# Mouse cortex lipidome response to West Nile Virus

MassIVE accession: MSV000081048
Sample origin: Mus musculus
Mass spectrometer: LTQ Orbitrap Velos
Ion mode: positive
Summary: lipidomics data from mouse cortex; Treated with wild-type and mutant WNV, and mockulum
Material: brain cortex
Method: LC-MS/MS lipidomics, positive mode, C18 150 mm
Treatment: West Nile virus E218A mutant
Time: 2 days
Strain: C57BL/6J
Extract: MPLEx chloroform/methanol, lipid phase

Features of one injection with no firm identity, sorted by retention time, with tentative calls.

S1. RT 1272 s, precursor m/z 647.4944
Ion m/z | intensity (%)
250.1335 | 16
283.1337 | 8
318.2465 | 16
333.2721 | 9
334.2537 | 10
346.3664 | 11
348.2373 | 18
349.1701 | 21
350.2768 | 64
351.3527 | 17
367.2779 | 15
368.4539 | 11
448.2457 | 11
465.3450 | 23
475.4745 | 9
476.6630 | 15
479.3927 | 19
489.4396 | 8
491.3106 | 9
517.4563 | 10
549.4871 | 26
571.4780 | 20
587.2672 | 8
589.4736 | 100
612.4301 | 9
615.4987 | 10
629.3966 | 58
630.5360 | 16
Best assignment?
Best ion formula, uncertain: C36H68N2NaO6+. This scan alone may not settle the call.

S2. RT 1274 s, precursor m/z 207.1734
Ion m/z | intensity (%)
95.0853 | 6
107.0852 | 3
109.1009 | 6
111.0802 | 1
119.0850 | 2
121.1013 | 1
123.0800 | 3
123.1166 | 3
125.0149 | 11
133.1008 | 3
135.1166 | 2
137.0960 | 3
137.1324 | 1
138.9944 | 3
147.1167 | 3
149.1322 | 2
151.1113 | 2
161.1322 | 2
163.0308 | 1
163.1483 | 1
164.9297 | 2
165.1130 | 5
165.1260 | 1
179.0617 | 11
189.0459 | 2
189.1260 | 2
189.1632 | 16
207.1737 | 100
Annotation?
Ion C14H23O+, likely [M+H]+ of C14H22O; structure open.
Annotated peaks: 207.1737 precursor | 189.1632 C14H21+ (loss of H2O) | 163.1483 C12H19+ (loss of C2H4O) | 161.1322 C12H17+ (loss of C2H6O) | 151.1113 C10H15O+ (loss of C4H8) | 149.1322 C11H17+ (loss of C3H6O) | 147.1167 C11H15+ (loss of C3H8O) | 137.1324 C10H17+ (loss of C4H6O) | 137.0960 C9H13O+ (loss of C5H10) | 135.1166 C10H15+ (loss of C4H8O) | 133.1008 C10H13+ (loss of C4H10O) | 123.1166 C9H15+ (loss of C5H8O) | 123.0800 C8H11O+ (loss of C6H12) | 121.1013 C9H13+ (loss of C5H10O) | 119.0850 C9H11+ (loss of C5H12O) | 111.0802 C7H11O+ (loss of C7H12) | 109.1009 C8H13+ (loss of C6H10O) | 107.0852 C8H11+ | 95.0853 C7H11+

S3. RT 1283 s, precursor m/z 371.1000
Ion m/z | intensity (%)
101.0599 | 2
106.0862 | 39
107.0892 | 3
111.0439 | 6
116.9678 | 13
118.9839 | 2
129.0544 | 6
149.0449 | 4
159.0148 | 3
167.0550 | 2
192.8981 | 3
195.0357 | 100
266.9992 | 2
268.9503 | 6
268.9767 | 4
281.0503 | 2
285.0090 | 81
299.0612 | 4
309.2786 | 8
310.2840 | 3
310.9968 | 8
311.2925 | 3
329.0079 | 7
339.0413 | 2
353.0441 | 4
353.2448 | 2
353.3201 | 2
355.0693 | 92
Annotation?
Reads as siloxane background ion.

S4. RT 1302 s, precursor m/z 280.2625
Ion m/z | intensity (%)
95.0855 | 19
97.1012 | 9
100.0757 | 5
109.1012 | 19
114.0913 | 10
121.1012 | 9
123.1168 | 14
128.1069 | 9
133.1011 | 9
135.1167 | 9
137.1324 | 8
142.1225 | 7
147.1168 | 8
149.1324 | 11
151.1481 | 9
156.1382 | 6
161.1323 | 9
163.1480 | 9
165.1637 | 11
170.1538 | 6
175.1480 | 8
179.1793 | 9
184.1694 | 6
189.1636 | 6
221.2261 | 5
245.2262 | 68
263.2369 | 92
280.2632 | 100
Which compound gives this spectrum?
Likely the lipid FA 18:2 amide (C18H33NO, [M+H]+).
Annotated peaks: 280.2632 precursor | 263.2369 C18H31O+ (loss of NH3) | 245.2262 C18H29+ (loss of H2O + NH3) | 221.2261 C16H29+ (loss of C2H5NO) | 184.1694 C11H22NO+ (loss of C7H12) | 179.1793 C13H23+ | 170.1538 C10H20NO+ | 165.1637 C12H21+ | 163.1480 C12H19+ | 156.1382 C9H18NO+ | 151.1481 C11H19+ | 149.1324 C11H17+ | 147.1168 C11H15+ | 142.1225 C8H16NO+ | 137.1324 C10H17+ | 135.1167 C10H15+ | 133.1011 C10H13+ | 128.1069 C7H14NO+ | 123.1168 C9H15+ | 121.1012 C9H13+ | 114.0913 C6H12NO+ | 109.1012 C8H13+ | 100.0757 C5H10NO+ | 97.1012 C7H13+ | 95.0855 C7H11+

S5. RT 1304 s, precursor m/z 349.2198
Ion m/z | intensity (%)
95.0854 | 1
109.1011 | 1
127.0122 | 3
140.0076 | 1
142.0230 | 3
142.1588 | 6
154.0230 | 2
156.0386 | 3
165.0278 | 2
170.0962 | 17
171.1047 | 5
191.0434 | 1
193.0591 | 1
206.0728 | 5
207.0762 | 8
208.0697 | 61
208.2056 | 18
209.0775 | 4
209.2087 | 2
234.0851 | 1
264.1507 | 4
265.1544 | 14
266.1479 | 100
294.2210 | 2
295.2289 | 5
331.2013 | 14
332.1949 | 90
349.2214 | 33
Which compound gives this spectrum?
Precursor loses NH3 to 332.1949. Small ions: 142.1588 C9H20N+. Tentative formulas, best first: C16H30N4NaO3+, score 0.23. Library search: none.

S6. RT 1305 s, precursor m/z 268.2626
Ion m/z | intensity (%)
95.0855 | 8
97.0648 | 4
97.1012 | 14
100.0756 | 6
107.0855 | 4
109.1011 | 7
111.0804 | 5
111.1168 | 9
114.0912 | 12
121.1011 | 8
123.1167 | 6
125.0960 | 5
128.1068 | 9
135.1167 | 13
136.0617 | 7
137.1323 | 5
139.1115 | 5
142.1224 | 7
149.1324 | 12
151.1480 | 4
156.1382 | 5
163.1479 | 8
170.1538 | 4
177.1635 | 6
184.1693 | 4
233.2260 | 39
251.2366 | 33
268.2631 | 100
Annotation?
Tentatively the lipid FA 17:1 amide (C17H33NO, [M+H]+).
Annotated peaks: 268.2631 precursor | 251.2366 C17H31O+ (loss of NH3) | 233.2260 C17H29+ (loss of H2O + NH3) | 184.1693 C11H22NO+ (loss of C6H12) | 170.1538 C10H20NO+ (loss of C7H14) | 156.1382 C9H18NO+ | 151.1480 C11H19+ | 142.1224 C8H16NO+ | 139.1115 C9H15O+ | 137.1323 C10H17+ | 135.1167 C10H15+ | 128.1068 C7H14NO+ | 125.0960 C8H13O+ | 123.1167 C9H15+ | 121.1011 C9H13+ | 114.0912 C6H12NO+ | 111.1168 C8H15+ | 111.0804 C7H11O+ | 109.1011 C8H13+ | 107.0855 C8H11+ | 100.0756 C5H10NO+ | 97.1012 C7H13+ | 97.0648 C6H9O+ | 95.0855 C7H11+

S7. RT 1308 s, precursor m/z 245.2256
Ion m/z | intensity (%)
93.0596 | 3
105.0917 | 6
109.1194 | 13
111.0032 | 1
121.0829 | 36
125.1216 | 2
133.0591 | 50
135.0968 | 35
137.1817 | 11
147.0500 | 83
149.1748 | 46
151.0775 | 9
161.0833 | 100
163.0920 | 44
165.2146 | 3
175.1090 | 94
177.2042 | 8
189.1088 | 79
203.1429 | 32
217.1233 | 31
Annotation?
Ion formula C18H29+; adduct and structure open. This scan alone may not settle the call. Much of the strong signal is not assigned to this ion.

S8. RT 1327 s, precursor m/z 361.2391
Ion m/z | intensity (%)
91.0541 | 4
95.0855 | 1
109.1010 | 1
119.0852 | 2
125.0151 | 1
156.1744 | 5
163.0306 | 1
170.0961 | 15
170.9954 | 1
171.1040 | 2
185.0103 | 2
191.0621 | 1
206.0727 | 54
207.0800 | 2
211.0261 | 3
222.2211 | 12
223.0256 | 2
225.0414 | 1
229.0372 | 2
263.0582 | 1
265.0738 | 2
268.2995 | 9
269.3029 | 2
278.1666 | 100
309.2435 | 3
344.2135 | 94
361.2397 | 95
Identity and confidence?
Precursor loses NH3 to 344.2135. Small ions: 170.0961 C12H12N+, 156.1744 C10H22N+. Tentative formulas, best first: C22H34ClN2+, score 0.46. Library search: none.

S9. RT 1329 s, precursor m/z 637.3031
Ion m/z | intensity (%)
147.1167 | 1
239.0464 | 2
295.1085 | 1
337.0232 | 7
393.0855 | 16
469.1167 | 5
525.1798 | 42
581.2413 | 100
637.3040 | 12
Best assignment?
Precursor loses C4H8 to 581.2413. Tentative formulas, best first: C27H50NaO15+, score 0.40. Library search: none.

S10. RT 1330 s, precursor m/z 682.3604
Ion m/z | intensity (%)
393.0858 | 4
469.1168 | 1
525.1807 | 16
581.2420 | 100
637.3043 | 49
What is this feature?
Precursor loses C2H7N to 637.3043. Tentative formulas, best first: C31H56NO15+, score 0.47. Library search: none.

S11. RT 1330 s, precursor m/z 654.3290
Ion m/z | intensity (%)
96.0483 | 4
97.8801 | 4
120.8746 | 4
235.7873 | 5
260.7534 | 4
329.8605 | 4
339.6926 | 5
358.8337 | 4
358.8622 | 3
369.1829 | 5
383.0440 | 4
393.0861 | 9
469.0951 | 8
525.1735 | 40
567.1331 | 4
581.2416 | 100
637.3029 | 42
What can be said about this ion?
Best ion formula, uncertain: C33H54NO8P2+. The call may need more than this one scan.
Candidates for C33H50O8P2 [M+NH4]+, with the chance of each: CC(C)(C)c1ccc(OP2(=O)OCC3(CO2)COP(=O)(Oc2ccc(C(C)(C)C)cc2C(C)(C)C)OC3)c(C(C)(C)C)c1: 0.30 | something else: 0.70
Annotated peaks: 637.3029 C33H51O8P2+ (loss of NH3) | 581.2416 C29H43O8P2+ (loss of C4H11N) | 393.0861 C15H23O8P2+ | 383.0440 C16H17O7P2+ | 369.1829 C19H30O5P+

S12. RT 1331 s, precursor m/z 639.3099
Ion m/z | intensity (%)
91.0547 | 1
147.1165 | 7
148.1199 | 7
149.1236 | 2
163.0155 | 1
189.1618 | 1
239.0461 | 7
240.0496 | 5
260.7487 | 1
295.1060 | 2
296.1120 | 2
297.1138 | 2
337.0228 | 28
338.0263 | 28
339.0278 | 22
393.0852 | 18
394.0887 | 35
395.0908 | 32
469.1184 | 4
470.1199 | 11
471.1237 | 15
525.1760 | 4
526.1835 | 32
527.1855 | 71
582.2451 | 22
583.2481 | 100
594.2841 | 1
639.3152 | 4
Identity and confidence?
Precursor loses C4H8 to 583.2481. Small ions: 147.1165 C11H15+. Formula: undetermined. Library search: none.

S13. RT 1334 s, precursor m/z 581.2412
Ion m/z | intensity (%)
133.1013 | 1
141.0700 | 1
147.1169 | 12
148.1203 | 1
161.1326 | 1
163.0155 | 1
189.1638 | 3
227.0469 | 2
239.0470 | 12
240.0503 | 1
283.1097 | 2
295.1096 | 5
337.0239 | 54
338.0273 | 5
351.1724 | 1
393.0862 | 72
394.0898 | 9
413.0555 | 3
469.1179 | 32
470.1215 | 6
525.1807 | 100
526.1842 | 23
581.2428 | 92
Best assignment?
Precursor loses C4H8 to 525.1807. Small ions: 147.1169 C11H15+. Formula: undetermined. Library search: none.

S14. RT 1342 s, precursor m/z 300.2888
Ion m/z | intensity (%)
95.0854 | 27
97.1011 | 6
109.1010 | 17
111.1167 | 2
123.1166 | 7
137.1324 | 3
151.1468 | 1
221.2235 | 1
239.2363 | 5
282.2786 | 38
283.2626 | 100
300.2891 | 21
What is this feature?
[M+H]+ of C18H37NO2; probably Palmitoylethanolamide, CCCCCCCCCCCCCCCC(=O)NCCO or a near isomer. Class: Organonitrogen compounds.
Candidates for C18H37NO2 [M+H]+, with the chance of each: Palmitoylethanolamide, CCCCCCCCCCCCCCCC(=O)NCCO: 0.75 | 2-aminoethyl hexadecanoate, CCCCCCCCCCCCCCCC(=O)OCCN: 0.04 | something else: 0.21
Annotated peaks: 300.2891 precursor | 283.2626 C18H35O2+ (loss of NH3) | 282.2786 C18H36NO+ (loss of H2O) | 239.2363 C16H31O+ (loss of C2H7NO) | 123.1166 C9H15+ | 109.1010 C8H13+ | 97.1011 C7H13+ | 95.0854 C7H11+

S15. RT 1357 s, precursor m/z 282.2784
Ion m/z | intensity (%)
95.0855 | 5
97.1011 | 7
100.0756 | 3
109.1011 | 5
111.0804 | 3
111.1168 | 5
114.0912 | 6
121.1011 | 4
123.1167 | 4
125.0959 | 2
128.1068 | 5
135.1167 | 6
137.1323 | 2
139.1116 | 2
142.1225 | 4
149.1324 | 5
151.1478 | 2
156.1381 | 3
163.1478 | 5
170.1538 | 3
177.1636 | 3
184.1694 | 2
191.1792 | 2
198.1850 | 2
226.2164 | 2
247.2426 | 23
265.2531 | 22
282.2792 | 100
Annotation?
Tentatively the lipid FA 18:1 amide (C18H35NO, [M+H]+).
Annotated peaks: 282.2792 precursor | 265.2531 C18H33O+ (loss of NH3) | 247.2426 C18H31+ (loss of H2O + NH3) | 226.2164 C14H28NO+ (loss of C4H8) | 198.1850 C12H24NO+ (loss of C6H12) | 184.1694 C11H22NO+ (loss of C7H14) | 170.1538 C10H20NO+ | 156.1381 C9H18NO+ | 151.1478 C11H19+ | 149.1324 C11H17+ | 142.1225 C8H16NO+ | 139.1116 C9H15O+ | 137.1323 C10H17+ | 135.1167 C10H15+ | 128.1068 C7H14NO+ | 125.0959 C8H13O+ | 123.1167 C9H15+ | 121.1011 C9H13+ | 114.0912 C6H12NO+ | 111.1168 C8H15+ | 111.0804 C7H11O+ | 109.1011 C8H13+ | 100.0756 C5H10NO+ | 97.1011 C7H13+ | 95.0855 C7H11+

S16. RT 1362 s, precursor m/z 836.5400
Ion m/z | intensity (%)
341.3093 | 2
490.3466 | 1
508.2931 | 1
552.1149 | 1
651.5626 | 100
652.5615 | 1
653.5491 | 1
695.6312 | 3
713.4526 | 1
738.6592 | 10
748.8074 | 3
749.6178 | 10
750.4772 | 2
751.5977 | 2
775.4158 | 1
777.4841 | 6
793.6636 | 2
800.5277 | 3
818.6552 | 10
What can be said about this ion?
Ion formula C46H79NO10P+; adduct and structure open. Class: Glycerophospholipids. This scan alone may not settle the call.

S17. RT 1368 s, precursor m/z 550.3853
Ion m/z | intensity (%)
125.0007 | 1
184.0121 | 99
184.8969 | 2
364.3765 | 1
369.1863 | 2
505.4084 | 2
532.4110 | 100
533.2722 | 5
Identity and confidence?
Best ion formula, uncertain: C28H57NO7P+.

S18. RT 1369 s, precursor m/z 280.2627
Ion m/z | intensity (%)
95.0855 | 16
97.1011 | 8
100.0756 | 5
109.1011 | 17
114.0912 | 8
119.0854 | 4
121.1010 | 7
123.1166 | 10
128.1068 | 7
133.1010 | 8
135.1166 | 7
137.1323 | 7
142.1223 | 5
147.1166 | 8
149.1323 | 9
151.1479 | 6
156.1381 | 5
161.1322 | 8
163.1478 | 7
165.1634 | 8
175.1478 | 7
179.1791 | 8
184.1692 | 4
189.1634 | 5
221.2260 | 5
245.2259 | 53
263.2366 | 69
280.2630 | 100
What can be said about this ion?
Likely the lipid FA 18:2 amide (C18H33NO, [M+H]+).
Annotated peaks: 280.2630 precursor | 263.2366 C18H31O+ (loss of NH3) | 245.2259 C18H29+ (loss of H2O + NH3) | 221.2260 C16H29+ (loss of C2H5NO) | 184.1692 C11H22NO+ (loss of C7H12) | 179.1791 C13H23+ | 165.1634 C12H21+ | 163.1478 C12H19+ | 156.1381 C9H18NO+ | 151.1479 C11H19+ | 149.1323 C11H17+ | 147.1166 C11H15+ | 142.1223 C8H16NO+ | 137.1323 C10H17+ | 135.1166 C10H15+ | 133.1010 C10H13+ | 128.1068 C7H14NO+ | 123.1166 C9H15+ | 121.1010 C9H13+ | 119.0854 C9H11+ | 114.0912 C6H12NO+ | 109.1011 C8H13+ | 100.0756 C5H10NO+ | 97.1011 C7H13+ | 95.0855 C7H11+

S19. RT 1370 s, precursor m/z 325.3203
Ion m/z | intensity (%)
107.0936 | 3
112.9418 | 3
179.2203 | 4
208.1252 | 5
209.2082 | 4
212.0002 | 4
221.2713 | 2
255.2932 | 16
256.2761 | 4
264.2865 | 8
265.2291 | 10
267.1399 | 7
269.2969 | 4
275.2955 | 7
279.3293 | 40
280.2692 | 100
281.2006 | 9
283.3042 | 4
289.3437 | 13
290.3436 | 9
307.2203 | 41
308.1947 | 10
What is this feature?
Best ion formula, uncertain: C20H41N2O+. This scan alone may not settle the call. Much of the strong signal is not assigned to this ion.
